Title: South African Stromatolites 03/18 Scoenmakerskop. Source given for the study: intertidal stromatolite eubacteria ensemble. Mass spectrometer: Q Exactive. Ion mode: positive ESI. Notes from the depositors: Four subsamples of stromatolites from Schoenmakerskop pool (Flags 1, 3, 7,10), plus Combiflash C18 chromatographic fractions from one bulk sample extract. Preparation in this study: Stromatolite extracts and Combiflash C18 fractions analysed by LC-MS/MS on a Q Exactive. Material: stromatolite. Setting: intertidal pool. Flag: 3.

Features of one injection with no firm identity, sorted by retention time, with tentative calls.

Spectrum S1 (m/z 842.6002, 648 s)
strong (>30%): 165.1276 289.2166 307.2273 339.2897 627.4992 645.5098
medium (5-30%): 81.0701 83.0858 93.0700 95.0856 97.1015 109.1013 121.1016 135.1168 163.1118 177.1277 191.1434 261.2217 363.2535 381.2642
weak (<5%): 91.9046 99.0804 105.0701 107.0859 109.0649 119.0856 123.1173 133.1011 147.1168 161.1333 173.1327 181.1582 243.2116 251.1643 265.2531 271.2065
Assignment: By mass alone: 165.1276 C11H17O+, 163.1118 C11H15O+, 135.1168 C10H15+, 121.1016 C9H13+, 109.1013 C8H13+, 97.1015 C7H13+, 95.0856 C7H11+, 93.0700 C7H9+, 83.0858 C6H11+, 81.0701 C6H9+. Formula: undetermined. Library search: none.

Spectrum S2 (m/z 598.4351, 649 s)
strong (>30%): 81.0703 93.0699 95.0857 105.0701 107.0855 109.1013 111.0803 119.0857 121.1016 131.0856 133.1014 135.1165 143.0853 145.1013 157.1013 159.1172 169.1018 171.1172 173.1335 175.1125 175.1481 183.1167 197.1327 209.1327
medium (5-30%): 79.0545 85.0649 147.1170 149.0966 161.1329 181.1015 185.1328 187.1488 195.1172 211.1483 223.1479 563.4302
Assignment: By mass alone: 171.1172 C13H15+, 169.1018 C13H13+, 161.1329 C12H17+, 159.1172 C12H15+, 157.1013 C12H13+, 149.0966 C10H13O+, 147.1170 C11H15+, 145.1013 C11H13+, 143.0853 C11H11+, 135.1165 C10H15+, 133.1014 C10H13+, 131.0856 C10H11+, 121.1016 C9H13+, 119.0857 C9H11+, 109.1013 C8H13+, 107.0855 C8H11+, 105.0701 C8H9+, 95.0857 C7H11+, 93.0699 C7H9+, 85.0649 C5H9O+, 81.0703 C6H9+, 79.0545 C6H7+. Tentative formulas, best first: C30H64NO8S+ (96% of fragment height). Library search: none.

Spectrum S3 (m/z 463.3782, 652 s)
strong (>30%): 127.0754 [C7H11O2+] 139.0754 [C8H11O2+] 179.0704 [C10H11O3+] 445.3677 [C29H49O3+ loss of H2O] 463.3784 [precursor]
medium (5-30%): 81.0701 [C6H9+] 83.0857 [C6H11+] 85.1014 [C6H13+] 95.0856 [C7H11+] 97.1013 [C7H13+] 109.0649 [C7H9O+] 109.1013 [C8H13+] 111.1169 [C8H15+] 123.0804 [C8H11O+] 125.0598 [C7H9O2+] 137.0599 [C8H9O2+] 151.0755 [C9H11O2+] 167.0704 [C9H11O3+] 177.0911 [C11H13O2+] 301.2887 [C22H37+] 319.2999 [C22H39O+] 347.3312 [C24H43O+] 373.3095 [C25H41O2+ loss of C4H10O2] 399.3617 [C28H47O+ loss of CH2O2 + H2O] 403.3580 [C27H47O2+ loss of C2H4O2] 417.3733 [C28H49O2+ loss of CH2O2] 427.3551
weak (<5%): 105.0698 [C8H9+] 107.0860 [C8H11+] 121.1010 [C9H13+] 123.1167 [C9H15+] 135.0803 149.0599 [C9H9O2+] 163.0756 165.0912 [C10H13O2+] 385.3471 [C27H45O+ loss of C2H6O3]
Assignment: Ion C29H51O4+, likely [M+H]+ of C29H50O4; structure open. Confidence 0.87.
Structure candidates for C29H50O4 [M+H]+, most likely first: Alpha-Tocospiro A, CC(=O)C1(O)C(C)=C(C)C(=O)C12CCC(C)(CCCC(C)CCCC(C)CCCC(C)C)O2, p=0.15; CC(=O)C12OC(C)(CCCC(C)CCCC(C)CCCC(C)C)CCC1(O)C(=O)C(C)=C2C, p=0.09; CC1=C(CCC(C)(O)CCCC(C)CCCC(C)CCCC(C)C)C(=O)C2(C)OC2(C)C1=O, p=0.05; CC1=C(C)C(=O)C2(C)OC(C)(CCCC(C)CCCC(C)CCCC(C)C)CCC2(O)C1=O, p=0.04; CC1=C(C)C(=O)C2(CCC(C)(O)CCCC(C)CCCC(C)CCCC(C)C)OC2(C)C1=O, p=0.04; something else, p=0.63

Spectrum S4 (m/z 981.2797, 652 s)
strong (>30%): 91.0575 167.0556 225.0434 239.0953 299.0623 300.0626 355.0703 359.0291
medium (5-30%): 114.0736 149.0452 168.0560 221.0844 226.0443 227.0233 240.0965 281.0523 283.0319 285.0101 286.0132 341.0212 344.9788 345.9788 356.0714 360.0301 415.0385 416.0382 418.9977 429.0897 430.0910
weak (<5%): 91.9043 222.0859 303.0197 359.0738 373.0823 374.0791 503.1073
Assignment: Reads as siloxane background ion. Confidence 0.95.

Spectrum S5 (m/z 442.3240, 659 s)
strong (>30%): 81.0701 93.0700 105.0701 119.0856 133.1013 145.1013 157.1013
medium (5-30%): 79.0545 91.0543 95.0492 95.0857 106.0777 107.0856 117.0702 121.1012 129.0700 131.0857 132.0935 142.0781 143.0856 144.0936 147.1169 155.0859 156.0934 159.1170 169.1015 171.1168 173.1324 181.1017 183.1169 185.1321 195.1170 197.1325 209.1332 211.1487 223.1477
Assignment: By mass alone: 173.1324 C13H17+, 171.1168 C13H15+, 169.1015 C13H13+, 159.1170 C12H15+, 157.1013 C12H13+, 155.0859 C12H11+, 147.1169 C11H15+, 145.1013 C11H13+, 143.0856 C11H11+, 133.1013 C10H13+, 131.0857 C10H11+, 129.0700 C10H9+, 121.1012 C9H13+, 119.0856 C9H11+, 117.0702 C9H9+, 107.0856 C8H11+, 105.0701 C8H9+, 95.0857 C7H11+, 95.0492 C6H7O+, 93.0700 C7H9+, 91.0543 C7H7+, 81.0701 C6H9+, 79.0545 C6H7+. Commonly read as 91.0543 (benzyl or tropylium), though other structures fit. Formula: undetermined. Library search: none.

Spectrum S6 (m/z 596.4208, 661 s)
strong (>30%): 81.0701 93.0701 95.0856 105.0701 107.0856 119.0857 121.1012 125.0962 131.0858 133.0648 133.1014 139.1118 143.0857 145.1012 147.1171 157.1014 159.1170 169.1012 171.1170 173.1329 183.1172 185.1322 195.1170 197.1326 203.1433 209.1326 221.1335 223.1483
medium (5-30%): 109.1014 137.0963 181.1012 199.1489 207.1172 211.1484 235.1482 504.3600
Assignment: By mass alone: 173.1329 C13H17+, 171.1170 C13H15+, 169.1012 C13H13+, 159.1170 C12H15+, 157.1014 C12H13+, 147.1171 C11H15+, 145.1012 C11H13+, 143.0857 C11H11+, 139.1118 C9H15O+, 137.0963 C9H13O+, 133.1014 C10H13+, 131.0858 C10H11+, 125.0962 C8H13O+, 121.1012 C9H13+, 119.0857 C9H11+, 109.1014 C8H13+, 107.0856 C8H11+, 105.0701 C8H9+, 95.0856 C7H11+, 93.0701 C7H9+, 81.0701 C6H9+. Formula: undetermined. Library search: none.

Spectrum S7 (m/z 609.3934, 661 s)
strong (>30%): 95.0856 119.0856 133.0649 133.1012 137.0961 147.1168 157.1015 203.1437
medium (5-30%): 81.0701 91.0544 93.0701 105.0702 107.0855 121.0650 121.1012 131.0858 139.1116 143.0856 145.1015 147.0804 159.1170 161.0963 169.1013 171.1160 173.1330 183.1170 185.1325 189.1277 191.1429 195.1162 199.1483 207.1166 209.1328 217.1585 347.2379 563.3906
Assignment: Tentative formulas, best first: C41H53O4+ (96% of fragment height). The first would be C41H52O4 as [M+H]+. Assuming C41H53O4+: fragment formulas: 563.3906 C40H51O2+, 347.2379 C25H31O+, 217.1585 C15H21O+, 209.1328 C16H17+, 207.1166 C16H15+, 203.1437 C14H19O+, 199.1483 C15H19+, 195.1162 C15H15+, 191.1429 C13H19O+, 189.1277 C13H17O+, 185.1325 C14H17+, 183.1170 C14H15+, 173.1330 C13H17+, 171.1160 C13H15+, 169.1013 C13H13+, 161.0963 C11H13O+, 159.1170 C12H15+, 157.1015 C12H13+, 147.1168 C11H15+, 147.0804 C10H11O+, 145.1015 C11H13+, 143.0856 C11H11+, 139.1116 C9H15O+, 137.0961 C9H13O+, 133.1012 C10H13+, 133.0649 C9H9O+, 131.0858 C10H11+, 121.1012 C9H13+, 121.0650 C8H9O+, 119.0856 C9H11+, 107.0855 C8H11+, 105.0702 C8H9+, 95.0856 C7H11+, 93.0701 C7H9+, 91.0544 C7H7+, 81.0701 C6H9+. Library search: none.

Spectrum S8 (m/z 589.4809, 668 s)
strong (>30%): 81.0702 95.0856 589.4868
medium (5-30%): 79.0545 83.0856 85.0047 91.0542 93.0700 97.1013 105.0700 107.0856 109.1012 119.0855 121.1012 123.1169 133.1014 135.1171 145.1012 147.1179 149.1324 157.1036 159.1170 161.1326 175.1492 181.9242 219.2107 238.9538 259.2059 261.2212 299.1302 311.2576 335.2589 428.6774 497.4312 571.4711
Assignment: Precursor loses H2O to 571.4711. Tentative formulas, best first: C37H65O5+ (96% of fragment height); C35H66NaO5+ (100% of fragment height). Assuming C37H65O5+: assigned ions: 571.4711 C37H63O4+, 335.2589 C21H35O3+, 311.2576 C19H35O3+, 261.2212 C18H29O+, 259.2059 C18H27O+, 219.2107 C16H27+, 175.1492 C13H19+, 161.1326 C12H17+, 159.1170 C12H15+, 149.1324 C11H17+, 147.1179 C11H15+, 145.1012 C11H13+, 135.1171 C10H15+, 133.1014 C10H13+, 123.1169 C9H15+, 121.1012 C9H13+, 119.0855 C9H11+, 109.1012 C8H13+, 107.0856 C8H11+, 105.0700 C8H9+, 97.1013 C7H13+, 95.0856 C7H11+, 93.0700 C7H9+, 91.0542 C7H7+, 83.0856 C6H11+, 81.0702 C6H9+, 79.0545 C6H7+. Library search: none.

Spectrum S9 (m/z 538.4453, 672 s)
strong (>30%): 137.0599 [C8H9O2+] 249.1496 [C15H21O3+] 267.1595 [C15H23O4+]
medium (5-30%): 81.0700 [C6H9+] 95.0856 [C7H11+] 107.0858 [C8H11+] 119.0858 [C9H11+] 171.1487 175.1482 [C13H19+] 185.1321 [C14H17+] 203.1441 [C14H19O+] 213.1285 [C15H17O+] 221.1545 [C14H21O2+] 231.1374 [C15H19O2+] 247.1978 274.9850 282.2778 283.2833 467.4924 538.4520 [precursor]
Assignment: Best ion formula, uncertain: C32H60NO5+. Confidence 0.69.

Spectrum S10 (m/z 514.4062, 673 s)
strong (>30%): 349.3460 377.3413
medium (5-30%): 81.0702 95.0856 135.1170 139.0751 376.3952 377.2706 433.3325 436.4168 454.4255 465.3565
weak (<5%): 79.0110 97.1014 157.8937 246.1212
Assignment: By mass alone: 135.1170 C10H15+, 95.0856 C7H11+, 81.0702 C6H9+. Formula: undetermined. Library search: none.

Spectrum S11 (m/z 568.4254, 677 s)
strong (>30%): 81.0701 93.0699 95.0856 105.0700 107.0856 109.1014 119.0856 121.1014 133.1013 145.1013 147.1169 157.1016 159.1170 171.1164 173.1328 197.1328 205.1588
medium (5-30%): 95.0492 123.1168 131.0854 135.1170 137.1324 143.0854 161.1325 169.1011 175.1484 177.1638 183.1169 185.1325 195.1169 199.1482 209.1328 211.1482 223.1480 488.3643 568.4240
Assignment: By mass alone: 173.1328 C13H17+, 171.1164 C13H15+, 169.1011 C13H13+, 161.1325 C12H17+, 159.1170 C12H15+, 157.1016 C12H13+, 147.1169 C11H15+, 145.1013 C11H13+, 143.0854 C11H11+, 137.1324 C10H17+, 135.1170 C10H15+, 133.1013 C10H13+, 131.0854 C10H11+, 123.1168 C9H15+, 121.1014 C9H13+, 119.0856 C9H11+, 109.1014 C8H13+, 107.0856 C8H11+, 105.0700 C8H9+, 95.0856 C7H11+, 95.0492 C6H7O+, 93.0699 C7H9+, 81.0701 C6H9+. Formula: undetermined. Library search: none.

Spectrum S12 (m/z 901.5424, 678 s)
strong (>30%): 545.2186 [C33H29N4O4+] 605.2392 [C35H33N4O6+]
medium (5-30%): 499.2137 517.2255 529.2243 555.1989 573.2101 623.2519 [C35H35N4O7+]
weak (<5%): 91.9030 103.8634 183.8957 205.2277 427.0472 458.2204 473.1988 [C30H25N4O2+] 501.2287 515.0415 516.2100 570.2042 595.2582 754.3107 796.0709
Assignment: Ion C55H73N4O7+, likely [M+H]+ of C55H72N4O7; structure open. Confidence 0.86.
Structure candidates for C55H72N4O7 [M+H]+, most likely first: C=Cc1c(C)c2cc3nc(c4c5[nH]c(cc6nc(cc1[nH]2)C(C=O)=C6CC)c(C)c5C(=O)C4(O)C(=O)OC)C(CCC(=O)OCC=C(C)CCCC(C)CCCC(C)CCCC(C)C)C3C, p=0.30; C=Cc1c(C)c2cc3nc(c4c5[nH]c(cc6nc(cc1[nH]2)C(C=O)=C6CC)c(C)c5C(=O)C4C(=O)OC)C(CCC(=O)OCC=C(C)CCCC(C)CCCC(C)CCCC(C)C)C3(C)O (in silico), p=0.03; something else, p=0.67

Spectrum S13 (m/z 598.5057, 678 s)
strong (>30%): 155.1068 [C9H15O2+] 313.2738 [C19H37O3+] 563.4672 [C35H63O5+ loss of H2O + NH3]
medium (5-30%): 81.0701 [C6H9+] 83.0858 [C6H11+] 85.1014 [C6H13+] 93.0700 [C7H9+] 95.0856 [C7H11+] 97.1013 [C7H13+] 107.0859 [C8H11+] 109.1014 [C8H13+] 113.0960 [C7H13O+] 121.1014 [C9H13+] 123.1169 [C9H15+] 125.0962 [C8H13O+] 135.1168 [C10H15+] 141.1276 [C9H17O+] 205.1948 [C15H25+] 223.2058 [C15H27O+] 233.1903 [C16H25O+] 251.2006 [C16H27O2+] 325.2377 [C19H33O4+]
weak (<5%): 79.0544 119.0856 133.1005 137.1326 141.0912 145.1016 147.1169 149.1325 [C11H17+] 153.1269 159.1167 187.1484 215.1793 269.2104 301.1205
Assignment: Best ion formula, uncertain: C35H68NO6+.

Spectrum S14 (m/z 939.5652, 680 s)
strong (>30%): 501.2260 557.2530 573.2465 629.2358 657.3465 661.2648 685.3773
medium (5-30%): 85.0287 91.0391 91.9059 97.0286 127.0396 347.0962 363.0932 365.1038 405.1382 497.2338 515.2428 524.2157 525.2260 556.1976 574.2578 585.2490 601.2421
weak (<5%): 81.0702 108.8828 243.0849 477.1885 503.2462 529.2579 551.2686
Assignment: By mass alone: 127.0396 C6H7O3+, 97.0286 C5H5O2+, 91.0391 C3H7O3+, 85.0287 C4H5O2+. Formula: undetermined. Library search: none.

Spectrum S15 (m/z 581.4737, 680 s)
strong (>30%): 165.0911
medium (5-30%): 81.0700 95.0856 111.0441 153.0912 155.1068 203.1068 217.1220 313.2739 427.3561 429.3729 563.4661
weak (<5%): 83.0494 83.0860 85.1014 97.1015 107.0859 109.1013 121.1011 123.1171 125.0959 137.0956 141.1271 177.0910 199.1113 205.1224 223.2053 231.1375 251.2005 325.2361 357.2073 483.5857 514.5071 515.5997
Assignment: By mass alone: 155.1068 C9H15O2+, 111.0441 C6H7O2+, 95.0856 C7H11+, 81.0700 C6H9+. Tentative formulas, best first: C30H65N2O8+ (89% of fragment height). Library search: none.

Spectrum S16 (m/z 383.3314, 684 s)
strong (>30%): 121.0649 [C8H9O+]
medium (5-30%): 81.0701 [C6H9+] 83.0857 [C6H11+] 91.9056 95.0856 [C7H11+] 97.1012 [C7H13+] 109.1014 [C8H13+] 111.1170 [C8H15+] 135.0805 [C9H11O+] 147.0804 [C10H11O+] 161.0966 [C11H13O+] 383.3333 [precursor]
weak (<5%): 85.1014 91.9004 123.1170 [C9H15+] 135.1167 173.0960 175.1126 194.1799 261.2585
Assignment: Best ion formula, uncertain: C27H43O+. Another ion of the same compound would help confirm this. Confidence 0.70.
